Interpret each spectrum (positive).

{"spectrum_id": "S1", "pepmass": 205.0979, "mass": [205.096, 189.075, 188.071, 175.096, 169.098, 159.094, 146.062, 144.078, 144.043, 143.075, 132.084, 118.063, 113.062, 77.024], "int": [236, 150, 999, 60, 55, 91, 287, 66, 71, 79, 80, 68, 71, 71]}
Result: Mass differences fit NH3 to 188.071. Likely Tryptophan, NC(Cc1c[nH]c2ccccc12)C(=O)O (C11H12N2O2, [M+H]+). Class: Indoles and derivatives. This scan alone may not settle the call. Estimated probability 0.87. tR 132 s.
Candidates for C11H12N2O2 [M+H]+, with the chance of each: Tryptophan, NC(Cc1c[nH]c2ccccc12)C(=O)O (87%); something else (13%)

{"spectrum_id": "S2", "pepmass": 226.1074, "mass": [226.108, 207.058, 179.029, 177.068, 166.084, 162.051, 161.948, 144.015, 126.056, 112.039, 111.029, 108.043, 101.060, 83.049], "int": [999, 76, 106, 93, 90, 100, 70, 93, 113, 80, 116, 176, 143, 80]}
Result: Ion formula probably C11H16NO4+. This ion alone may not settle the call. tR 61 s.

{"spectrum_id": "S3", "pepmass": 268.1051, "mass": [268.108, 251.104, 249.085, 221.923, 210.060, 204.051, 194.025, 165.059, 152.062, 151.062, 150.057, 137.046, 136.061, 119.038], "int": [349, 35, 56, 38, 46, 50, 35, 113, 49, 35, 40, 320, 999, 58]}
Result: Ion C10H14N5O4+, likely [M+H]+ of C10H13N5O4; structure open. This scan alone may not settle the call. Estimated probability 0.73. tR 61 s.
Candidates for C10H13N5O4 [M+H]+, with the chance of each: Adenosine, Nc1ncnc2c1ncn2C1OC(CO)C(O)C1O (19%); something else (81%)

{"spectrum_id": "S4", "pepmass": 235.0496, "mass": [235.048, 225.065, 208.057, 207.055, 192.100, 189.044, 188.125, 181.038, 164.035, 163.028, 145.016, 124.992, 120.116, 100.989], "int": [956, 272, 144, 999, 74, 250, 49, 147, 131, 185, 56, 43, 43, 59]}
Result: Reads as metal adduct ion. Estimated probability 0.90. tR 63 s.

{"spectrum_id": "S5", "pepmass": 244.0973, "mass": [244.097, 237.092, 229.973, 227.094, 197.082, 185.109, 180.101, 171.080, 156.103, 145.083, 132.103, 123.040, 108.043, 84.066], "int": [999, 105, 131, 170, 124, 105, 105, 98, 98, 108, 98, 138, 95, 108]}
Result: Ion formula probably C14H14NO3+. This scan alone may not settle the call. tR 132 s.

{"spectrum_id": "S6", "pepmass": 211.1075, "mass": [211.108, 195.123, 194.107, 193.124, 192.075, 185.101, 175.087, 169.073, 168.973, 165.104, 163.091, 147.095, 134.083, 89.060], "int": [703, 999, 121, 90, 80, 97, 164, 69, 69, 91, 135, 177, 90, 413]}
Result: Mass differences fit 2 H2O to 175.087. Ion formula probably C10H15N2O3+. This scan alone may not settle the call. tR 128 s.

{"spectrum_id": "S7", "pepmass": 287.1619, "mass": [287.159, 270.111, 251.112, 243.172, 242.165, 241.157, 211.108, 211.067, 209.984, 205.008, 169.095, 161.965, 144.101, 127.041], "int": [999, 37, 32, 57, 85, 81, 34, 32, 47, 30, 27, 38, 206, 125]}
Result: Mass differences fit CO2 to 243.172, CH2O2 to 241.157. tR 83 s.

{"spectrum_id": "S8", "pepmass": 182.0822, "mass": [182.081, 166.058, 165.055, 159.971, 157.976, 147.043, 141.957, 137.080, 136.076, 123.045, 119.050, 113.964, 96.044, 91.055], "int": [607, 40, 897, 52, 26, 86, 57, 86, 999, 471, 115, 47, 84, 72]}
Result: Mass differences fit NH3 to 165.055, CH2O2 to 136.076. Likely Tyrosine, NC(Cc1ccc(O)cc1)C(=O)O (C9H11NO3, [M+H]+). Class: Carboxylic acids and derivatives. Estimated probability 0.88. tR 34 s.
Candidates for C9H11NO3 [M+H]+, with the chance of each: Tyrosine, NC(Cc1ccc(O)cc1)C(=O)O (88%); something else (12%)

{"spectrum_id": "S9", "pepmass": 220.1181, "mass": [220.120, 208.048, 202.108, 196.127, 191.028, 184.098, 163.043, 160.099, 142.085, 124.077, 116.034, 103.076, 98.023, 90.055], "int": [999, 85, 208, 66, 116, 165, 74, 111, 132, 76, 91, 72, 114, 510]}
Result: Mass differences fit H2O to 202.108, 2 H2O to 184.098. By mass alone: 103.076 C5H11O2+, 90.055 C3H8NO2+. Candidate ion formulas, none certain: C9H18NO5+ (score 0.35, explains 23%). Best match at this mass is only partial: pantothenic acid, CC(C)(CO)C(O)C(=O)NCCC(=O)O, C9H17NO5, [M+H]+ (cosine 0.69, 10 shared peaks). tR 115 s.

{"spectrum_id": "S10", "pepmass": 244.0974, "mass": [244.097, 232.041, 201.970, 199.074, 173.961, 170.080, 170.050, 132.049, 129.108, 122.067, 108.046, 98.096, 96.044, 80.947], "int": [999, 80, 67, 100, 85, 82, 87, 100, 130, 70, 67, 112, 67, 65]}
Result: Ion formula probably C14H14NO3+. This scan alone may not settle the call. tR 129 s.

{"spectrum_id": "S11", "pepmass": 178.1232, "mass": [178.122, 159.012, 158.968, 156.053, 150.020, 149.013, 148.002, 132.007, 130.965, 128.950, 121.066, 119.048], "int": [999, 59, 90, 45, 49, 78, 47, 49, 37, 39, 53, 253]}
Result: Ion formula C11H16NO+; adduct and structure open. This scan alone may not settle the call. tR 112 s.

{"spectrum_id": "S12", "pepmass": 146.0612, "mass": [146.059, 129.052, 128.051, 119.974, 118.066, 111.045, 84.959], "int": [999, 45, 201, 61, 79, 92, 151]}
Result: Mass differences fit H2O to 128.051, CO to 118.066. tR 105 s.

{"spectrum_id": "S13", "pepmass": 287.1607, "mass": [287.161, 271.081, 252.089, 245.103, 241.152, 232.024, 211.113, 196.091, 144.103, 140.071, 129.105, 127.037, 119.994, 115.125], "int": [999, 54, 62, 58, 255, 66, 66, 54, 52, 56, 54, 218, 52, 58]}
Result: Ion formula probably C13H23N2O5+. This scan alone may not settle the call. tR 81 s.

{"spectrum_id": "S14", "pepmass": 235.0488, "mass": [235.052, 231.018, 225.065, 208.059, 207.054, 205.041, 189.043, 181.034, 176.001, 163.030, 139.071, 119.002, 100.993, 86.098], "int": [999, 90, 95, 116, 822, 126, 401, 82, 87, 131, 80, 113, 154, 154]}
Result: Reads as metal adduct ion. Estimated probability 0.90. tR 44 s.

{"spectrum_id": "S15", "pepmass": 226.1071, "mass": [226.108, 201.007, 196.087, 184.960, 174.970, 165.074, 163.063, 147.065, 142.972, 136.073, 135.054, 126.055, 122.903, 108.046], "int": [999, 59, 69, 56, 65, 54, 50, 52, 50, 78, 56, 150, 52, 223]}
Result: Ion formula probably C11H16NO4+. This scan alone may not settle the call. tR 57 s.

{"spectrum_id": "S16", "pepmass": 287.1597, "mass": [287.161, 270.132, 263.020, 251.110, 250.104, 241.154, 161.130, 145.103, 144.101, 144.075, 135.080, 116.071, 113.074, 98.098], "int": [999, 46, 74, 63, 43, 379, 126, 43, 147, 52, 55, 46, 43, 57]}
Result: Mass differences fit CH2O2 to 241.154. Ion formula probably C13H23N2O5+. This scan alone may not settle the call. tR 82 s.

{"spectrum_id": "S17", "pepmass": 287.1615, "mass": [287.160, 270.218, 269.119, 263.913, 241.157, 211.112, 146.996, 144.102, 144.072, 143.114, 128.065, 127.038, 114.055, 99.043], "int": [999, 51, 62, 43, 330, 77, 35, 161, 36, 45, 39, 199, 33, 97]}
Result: Mass differences fit CH2O2 to 241.157. Ion formula probably C13H23N2O5+. This scan alone may not settle the call. tR 88 s.

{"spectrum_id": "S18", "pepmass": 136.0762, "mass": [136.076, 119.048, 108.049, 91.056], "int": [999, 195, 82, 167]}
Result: Mass differences fit CH3NO to 91.056. Ion formula probably C8H10NO+. This scan alone may not settle the call. tR 33 s.

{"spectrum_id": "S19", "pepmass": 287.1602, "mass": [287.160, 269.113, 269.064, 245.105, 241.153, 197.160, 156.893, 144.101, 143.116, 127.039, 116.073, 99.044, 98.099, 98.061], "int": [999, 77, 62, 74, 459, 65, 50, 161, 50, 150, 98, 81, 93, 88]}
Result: Peaks explained: 127.039 C6H7O3+, 99.044 C5H7O2+, 98.061 C5H8NO+. Ion formula probably C13H23N2O5+. tR 86 s.

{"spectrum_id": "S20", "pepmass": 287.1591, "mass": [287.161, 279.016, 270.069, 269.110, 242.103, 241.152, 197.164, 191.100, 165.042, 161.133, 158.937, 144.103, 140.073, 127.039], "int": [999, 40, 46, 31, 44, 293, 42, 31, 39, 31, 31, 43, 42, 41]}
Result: Mass differences fit C2H7N to 242.103. By mass alone: 161.133 C12H17+, 144.103 C7H14NO2+, 127.039 C6H7O3+. tR 81 s.

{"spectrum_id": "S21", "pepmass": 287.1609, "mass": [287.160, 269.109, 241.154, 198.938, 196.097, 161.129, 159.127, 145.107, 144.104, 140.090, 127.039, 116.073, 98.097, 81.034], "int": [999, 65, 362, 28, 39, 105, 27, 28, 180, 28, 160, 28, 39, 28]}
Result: Mass differences fit C3H9NO2 to 196.097. Ion formula probably C13H23N2O5+. This scan alone may not settle the call. tR 89 s.

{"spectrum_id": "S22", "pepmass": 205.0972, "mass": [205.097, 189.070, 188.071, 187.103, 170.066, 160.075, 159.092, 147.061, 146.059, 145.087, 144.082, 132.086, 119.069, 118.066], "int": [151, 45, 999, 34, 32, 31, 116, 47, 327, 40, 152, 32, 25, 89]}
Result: Mass differences fit NH3 to 188.071, CH2O2 to 159.092. Likely Tryptophan, NC(Cc1c[nH]c2ccccc12)C(=O)O (C11H12N2O2, [M+H]+). This scan alone may not settle the call. Estimated probability 0.87. tR 132 s.
Candidates for C11H12N2O2 [M+H]+, with the chance of each: Tryptophan, NC(Cc1c[nH]c2ccccc12)C(=O)O (87%); something else (13%)

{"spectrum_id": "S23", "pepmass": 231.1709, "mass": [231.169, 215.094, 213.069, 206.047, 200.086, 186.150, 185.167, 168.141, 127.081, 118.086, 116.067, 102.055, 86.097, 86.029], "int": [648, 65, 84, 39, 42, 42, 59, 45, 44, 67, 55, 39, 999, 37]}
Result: By mass alone: 118.086 C5H12NO2+, 86.097 C5H12N+. Possible markers: 86.097 (leucine or isoleucine immonium). Candidate ion formulas, none certain: C11H23N2O3+ (score 0.42, explains 29%). tR 131 s.

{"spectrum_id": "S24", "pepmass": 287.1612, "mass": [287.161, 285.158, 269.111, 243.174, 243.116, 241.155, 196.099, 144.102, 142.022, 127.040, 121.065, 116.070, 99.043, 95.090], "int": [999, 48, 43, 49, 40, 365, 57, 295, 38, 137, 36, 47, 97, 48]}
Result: Mass differences fit CH2O2 to 241.155, C3H9NO2 to 196.099. Ion formula probably C13H23N2O5+. This scan alone may not settle the call. Estimated probability 0.78. tR 87 s.

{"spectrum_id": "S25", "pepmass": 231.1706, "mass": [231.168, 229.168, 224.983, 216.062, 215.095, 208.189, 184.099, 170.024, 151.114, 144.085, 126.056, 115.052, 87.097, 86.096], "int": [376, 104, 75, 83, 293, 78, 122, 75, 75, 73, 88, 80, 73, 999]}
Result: Peaks explained: 126.056 C6H8NO2+, 86.096 C5H12N+. Ion C11H23N2O3+, likely [M+H]+ of C11H22N2O3; structure open. Estimated probability 0.78. tR 130 s.
Candidates for C11H22N2O3 [M+H]+, with the chance of each: Leucylvaline, CC(C)CC(N)C(=O)NC(C(=O)O)C(C)C (14%); something else (86%)

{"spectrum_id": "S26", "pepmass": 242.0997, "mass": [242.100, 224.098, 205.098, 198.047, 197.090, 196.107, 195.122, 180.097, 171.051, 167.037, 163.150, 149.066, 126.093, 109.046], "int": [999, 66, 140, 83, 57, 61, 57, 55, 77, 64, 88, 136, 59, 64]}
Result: Ion formula C9H17NNaO5+; adduct and structure open. This ion alone may not settle the call. tR 122 s.

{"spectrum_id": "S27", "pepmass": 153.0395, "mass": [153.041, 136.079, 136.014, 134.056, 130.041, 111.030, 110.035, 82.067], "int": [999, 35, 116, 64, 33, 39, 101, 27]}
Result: Mass differences fit NH3 to 136.014, HNCO to 110.035. By mass alone: 110.035 C4H4N3O+. tR 32 s.

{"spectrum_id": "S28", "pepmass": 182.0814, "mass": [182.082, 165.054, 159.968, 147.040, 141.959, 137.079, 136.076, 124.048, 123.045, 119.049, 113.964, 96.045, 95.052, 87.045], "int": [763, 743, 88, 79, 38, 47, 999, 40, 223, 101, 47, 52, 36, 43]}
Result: Mass differences fit NH3 to 165.054, CH2O2 to 136.076. C9H11NO3, seen as [M+H]+; assigned to Tyrosine, NC(Cc1ccc(O)cc1)C(=O)O. Class: Carboxylic acids and derivatives. This scan alone may not settle the call. Estimated probability 0.91. tR 31 s.
Candidates for C9H11NO3 [M+H]+, with the chance of each: Tyrosine, NC(Cc1ccc(O)cc1)C(=O)O (91%); something else (9%)

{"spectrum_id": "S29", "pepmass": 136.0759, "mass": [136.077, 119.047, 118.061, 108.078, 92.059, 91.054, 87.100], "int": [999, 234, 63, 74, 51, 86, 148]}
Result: Mass differences fit CH3NO to 91.054. Ion formula probably C8H10NO+. May be an in-source fragment. tR 36 s.

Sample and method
Organism or sample type: Homo sapiens
Instrument: maXis
Study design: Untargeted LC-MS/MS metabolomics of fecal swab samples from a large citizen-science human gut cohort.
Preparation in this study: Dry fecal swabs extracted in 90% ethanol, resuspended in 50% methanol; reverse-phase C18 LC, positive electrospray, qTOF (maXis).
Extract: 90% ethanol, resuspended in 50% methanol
Clinical group: healthy
Material: feces
Title: AmericanGut3K dataset
Tags: Fecal
